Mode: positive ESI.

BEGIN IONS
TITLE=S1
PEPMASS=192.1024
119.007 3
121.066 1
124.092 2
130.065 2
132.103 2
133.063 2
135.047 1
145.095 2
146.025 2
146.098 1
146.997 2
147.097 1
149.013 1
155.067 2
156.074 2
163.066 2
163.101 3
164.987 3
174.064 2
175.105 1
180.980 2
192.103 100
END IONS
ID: Ion formula probably C11H14NO2+. RT 4.3 min.

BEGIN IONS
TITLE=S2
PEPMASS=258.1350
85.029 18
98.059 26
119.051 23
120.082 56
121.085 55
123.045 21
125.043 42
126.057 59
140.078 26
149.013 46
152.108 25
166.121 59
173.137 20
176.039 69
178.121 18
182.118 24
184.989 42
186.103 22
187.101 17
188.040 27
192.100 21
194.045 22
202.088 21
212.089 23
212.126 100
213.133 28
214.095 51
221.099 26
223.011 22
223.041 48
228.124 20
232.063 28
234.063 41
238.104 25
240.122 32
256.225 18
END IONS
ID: Losses from the precursor: CH2O to 228.124. By mass alone: 121.085 C5H13O3+, 120.082 C8H10N+, 85.029 C4H5O2+. Often a marker: 120.082 (phenylalanine immonium); isomers are possible. No formula scored well. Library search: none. RT 4.1 min.

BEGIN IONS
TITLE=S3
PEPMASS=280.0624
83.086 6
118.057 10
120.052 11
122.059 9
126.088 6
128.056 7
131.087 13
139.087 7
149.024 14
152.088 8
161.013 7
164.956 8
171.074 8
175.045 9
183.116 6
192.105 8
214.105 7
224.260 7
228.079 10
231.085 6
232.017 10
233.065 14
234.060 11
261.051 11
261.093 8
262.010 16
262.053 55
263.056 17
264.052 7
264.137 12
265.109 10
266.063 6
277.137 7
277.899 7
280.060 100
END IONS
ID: Ion formula probably C11H15NNaO4S+. Another ion of the same compound would help confirm this. RT 4.2 min.

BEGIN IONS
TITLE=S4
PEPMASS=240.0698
83.012 12 C4H3O2+ (C7H11NOS lost)
85.029 4 C4H5O2+ (C7H9NOS lost)
94.066 3
103.031 3
117.059 10 C8H7N+•
118.066 4 C8H8N+ (C3H6O3S lost)
119.054 3
120.080 24 C8H10N+ (C3H4O3S lost)
121.079 6
122.060 6 C7H8NO+ (C4H6O2S lost)
122.085 4
126.050 3
131.013 25
134.058 5
134.097 7 C9H12N+ (C2H2O3S lost)
136.080 3
140.016 5 C6H6NOS+ (C5H8O2 lost)
148.077 6
149.019 3
150.056 3
152.071 4 C8H10NO2+ (C3H4OS lost)
164.071 88 C9H10NO2+ (C2H4OS lost)
165.077 14
166.072 6
169.986 3
174.057 3
178.089 13
179.059 4
179.109 3
192.066 15 C10H10NO3+ (CH4S lost)
193.060 3
209.097 5
212.074 39 C10H14NO2S+ (CO lost)
213.076 9
240.069 100 C11H14NO3S+ precursor
END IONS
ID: Ion formula probably C11H14NO3S+. RT 4.2 min.
Structure candidates for C11H13NO3S [M+H]+, most likely first: CSCCC1C(=O)OCc2ccc(C=O)n21 (0.10); not listed (0.90)

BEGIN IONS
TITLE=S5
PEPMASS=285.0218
92.051 7
108.047 11
118.064 7 C8H8N+ (C2H2ClN3O2S lost)
123.078 8
130.002 8
134.037 5
146.996 7 C4H4ClN2O2+ (C6H6N2S lost)
155.972 5
156.012 100 C6H6NO2S+ (C4H4ClN3 lost)
157.017 9
157.066 5
166.095 5
174.111 6
175.080 5
182.949 7
194.171 6
200.119 5
207.081 6
211.076 5
225.185 5
231.064 7
237.048 7
237.901 11
239.074 6
239.094 5
242.224 5
243.063 10
247.083 11
251.091 6
254.060 10
261.986 9
265.065 13
266.108 8
276.158 9
283.120 8
285.022 74 C10H10ClN4O2S+ precursor
END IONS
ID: Tentatively Sulfachloropyridazine, Nc1ccc(S(=O)(=O)Nc2ccc(Cl)nn2)cc1 (C10H9ClN4O2S, [M+H]+). Class: Benzene and substituted derivatives. RT 4.0 min.
Structure candidates for C10H9ClN4O2S [M+H]+, most likely first: Sulfachloropyridazine, Nc1ccc(S(=O)(=O)Nc2ccc(Cl)nn2)cc1 (0.57); Sulfaclozine, Nc1ccc(S(=O)(=O)Nc2cncc(Cl)n2)cc1 (0.36); not listed (0.07)

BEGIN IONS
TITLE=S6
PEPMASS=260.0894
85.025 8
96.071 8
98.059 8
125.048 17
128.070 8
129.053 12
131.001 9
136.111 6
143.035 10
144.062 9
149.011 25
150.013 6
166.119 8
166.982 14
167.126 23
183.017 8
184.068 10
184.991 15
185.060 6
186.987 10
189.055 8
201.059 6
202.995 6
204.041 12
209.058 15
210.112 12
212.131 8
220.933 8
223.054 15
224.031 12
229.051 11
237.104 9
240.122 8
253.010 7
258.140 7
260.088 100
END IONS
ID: Composition C12H15NNaO4+; not identified further. Another ion of the same compound would help confirm this. RT 4.1 min.

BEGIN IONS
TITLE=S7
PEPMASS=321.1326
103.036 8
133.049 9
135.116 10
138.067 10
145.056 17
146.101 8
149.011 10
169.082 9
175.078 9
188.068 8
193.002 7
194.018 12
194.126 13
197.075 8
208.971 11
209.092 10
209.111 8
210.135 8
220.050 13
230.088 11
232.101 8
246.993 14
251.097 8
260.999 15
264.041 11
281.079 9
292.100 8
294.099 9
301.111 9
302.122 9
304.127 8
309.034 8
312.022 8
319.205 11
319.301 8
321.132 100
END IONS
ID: Composition C15H22NaO6+; not identified further. Another ion of the same compound would help confirm this. RT 4.3 min.

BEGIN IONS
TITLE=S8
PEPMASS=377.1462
125.133 3 C9H17+
127.040 6 C6H7O3+
157.077 5 C10H9N2+
171.077 8 C7H11N2O3+
173.095 4
183.092 6 C12H11N2+ (C5H10N2O6 lost)
193.055 3
200.080 3
228.091 5 C13H12N2O2+•
229.100 8
239.086 6
244.094 20 C9H14N3O5+ (C8H7NO lost)
245.054 3 C12H9N2O4+ (C5H12N2O2 lost)
245.096 8
250.178 3
254.097 4
256.094 5 C10H14N3O5+ (C7H7NO lost)
257.105 38 C13H13N4O2+ (C4H8O4 lost)
258.098 5 C11H16NO6+ (C6H5N3 lost)
261.032 3
267.044 3
274.134 4
282.081 13
299.053 3
300.096 7 C15H14N3O4+ (C2H7NO2 lost)
301.058 3
317.119 8
332.091 3
333.132 3
352.153 3
359.128 3
360.123 24
361.084 3
361.132 3
375.128 4
377.147 100 C17H21N4O6+ precursor
END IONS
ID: Ion formula probably C17H21N4O6+. RT 4.2 min.

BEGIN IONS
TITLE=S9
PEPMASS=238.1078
120.081 69 C8H10N+ (C4H6O4 lost)
121.082 10
166.088 17
192.103 100 C11H14NO2+ (CH2O2 lost)
193.105 6
220.100 5
238.108 28 C12H16NO4+ precursor
END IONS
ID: Tentatively N-lactoyl-phenylalanine, CC(O)C(=O)NC(Cc1ccccc1)C(=O)O (C12H15NO4, [M+H]+). Class: Carboxylic acids and derivatives. RT 4.1 min.
Structure candidates for C12H15NO4 [M+H]+, most likely first: N-lactoyl-phenylalanine, CC(O)C(=O)NC(Cc1ccccc1)C(=O)O (0.61); 3-hydroxypropionyl phenylalanine, O=C(CCO)NC(Cc1ccccc1)C(=O)O (0.07); not listed (0.32)

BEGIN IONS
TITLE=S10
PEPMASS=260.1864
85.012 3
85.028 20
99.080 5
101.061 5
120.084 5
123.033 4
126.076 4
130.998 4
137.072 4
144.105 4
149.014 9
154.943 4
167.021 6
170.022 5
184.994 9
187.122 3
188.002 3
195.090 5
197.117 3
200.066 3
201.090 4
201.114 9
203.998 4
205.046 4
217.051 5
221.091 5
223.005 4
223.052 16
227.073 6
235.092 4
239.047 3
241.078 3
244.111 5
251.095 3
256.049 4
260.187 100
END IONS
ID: Ion formula probably C13H26NO4+. RT 4.0 min.

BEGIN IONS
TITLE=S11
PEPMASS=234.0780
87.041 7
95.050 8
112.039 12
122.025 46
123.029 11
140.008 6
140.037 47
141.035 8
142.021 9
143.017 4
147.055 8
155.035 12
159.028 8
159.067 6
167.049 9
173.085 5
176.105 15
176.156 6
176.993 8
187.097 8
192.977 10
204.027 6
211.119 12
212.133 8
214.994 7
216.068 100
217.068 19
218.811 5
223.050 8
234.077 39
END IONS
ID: Ion formula probably C12H12NO4+. This scan alone may not settle the call. RT 4.1 min.

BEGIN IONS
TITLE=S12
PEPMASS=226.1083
106.849 5
107.086 7 C8H11+ (C3H5NO4 lost)
118.069 3
120.079 4
121.037 7
130.063 4
131.006 4
131.088 6
134.097 74 C9H12N+ (C2H4O4 lost)
144.084 13
146.105 7
148.077 6
149.014 3
159.042 4
162.090 82 C10H12NO+ (CH2O2 + H2O lost)
163.093 12
164.103 6
166.079 4
168.103 4
174.056 5 C10H8NO2+ (CH8O2 lost)
180.076 11
180.105 69
181.108 11
182.113 8
183.135 5
186.035 5
187.087 4
190.085 20 C11H12NO2+ (2 H2O lost)
191.091 7
197.034 3
201.007 3
202.969 4
204.981 3
208.098 100 C11H14NO3+ (H2O lost)
209.104 11
210.108 7
END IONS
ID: C11H16NO4+; most likely C11H15NO4 as [M+H]+. No structure assigned. This scan alone may not settle the call. RT 4.2 min.

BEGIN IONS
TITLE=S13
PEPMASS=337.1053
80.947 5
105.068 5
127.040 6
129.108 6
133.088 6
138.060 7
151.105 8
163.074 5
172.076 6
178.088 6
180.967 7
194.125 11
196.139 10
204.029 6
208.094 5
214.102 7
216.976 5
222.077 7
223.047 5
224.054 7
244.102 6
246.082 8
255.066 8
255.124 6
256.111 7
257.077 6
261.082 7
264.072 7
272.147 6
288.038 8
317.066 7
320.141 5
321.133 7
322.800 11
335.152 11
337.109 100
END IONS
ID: Ion formula probably C20H17O5+. This scan alone may not settle the call. RT 4.3 min.

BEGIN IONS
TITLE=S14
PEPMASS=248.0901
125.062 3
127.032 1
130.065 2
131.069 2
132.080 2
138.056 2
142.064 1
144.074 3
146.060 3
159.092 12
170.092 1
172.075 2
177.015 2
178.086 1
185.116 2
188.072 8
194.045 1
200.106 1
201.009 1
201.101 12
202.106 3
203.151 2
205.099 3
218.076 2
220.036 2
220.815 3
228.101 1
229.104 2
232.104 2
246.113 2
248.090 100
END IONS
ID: Composition C11H15NNaO4+; not identified further. Another ion of the same compound would help confirm this. RT 4.2 min.

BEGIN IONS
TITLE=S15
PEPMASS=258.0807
83.014 11 C4H3O2+ (C7H13NO2S lost)
94.068 10
103.077 11
110.059 16 C6H8NO+ (C5H8O3S lost)
115.059 12
118.063 14
120.082 44 C8H10N+ (C3H6O4S lost)
122.049 12
131.019 15
133.033 21 C5H9O2S+ (C6H7NO2 lost)
133.087 14 C6H13O3+ (C5H3NOS lost)
134.096 13 C9H12N+ (C2H4O4S lost)
136.081 10
138.052 22
146.059 19
148.072 22
149.014 19
164.072 100 C9H10NO2+ (C2H6O2S lost)
165.071 16
166.067 18
166.980 17
167.036 12
170.070 16
172.062 10 C7H10NO4+ (C4H6S lost)
184.992 24 C7H5O4S+ (C4H11N lost)
192.067 15 C10H10NO3+ (CH6OS lost)
196.093 11
208.055 10
211.120 10
212.074 53 C10H14NO2S+ (CH2O2 lost)
212.129 29
225.049 10
236.088 10
240.071 95 C11H14NO3S+ (H2O lost)
241.069 24
248.081 14
END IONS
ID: C11H16NO4S+; most likely C11H15NO4S as [M+H]+. No structure assigned. RT 4.2 min.

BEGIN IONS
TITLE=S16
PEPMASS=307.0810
76.017 5
105.071 4 C8H9+
115.039 5 C5H7O3+ (C10H8O4 lost)
122.063 5
127.039 39 C6H7O3+ (C9H8O4 lost)
157.065 5 C11H9O+ (C4H6O6 lost)
163.047 6
168.869 4
173.075 5
176.117 5
177.006 4
180.098 4
181.051 100 C9H9O4+ (C6H6O3 lost)
181.132 8
182.054 8
187.058 4
188.076 10
189.017 4
193.068 7
223.029 5
233.066 5
235.049 4
244.776 7
248.085 4
251.092 5 C13H15O5+ (C2O2 lost)
254.035 5
257.034 5
260.052 6
264.222 7
273.122 4
278.108 5
289.020 6
289.201 6
296.107 4
297.091 8
305.152 6
END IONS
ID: C15H15O7+; most likely C15H14O7 as [M+H]+. No structure assigned. This scan alone may not settle the call. RT 4.1 min.

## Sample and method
Source: Mus musculus
MS platform: maXis
Preparation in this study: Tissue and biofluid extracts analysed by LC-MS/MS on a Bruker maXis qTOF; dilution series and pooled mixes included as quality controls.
Material: liver
Treatment: saline, no Streptococcus
Title: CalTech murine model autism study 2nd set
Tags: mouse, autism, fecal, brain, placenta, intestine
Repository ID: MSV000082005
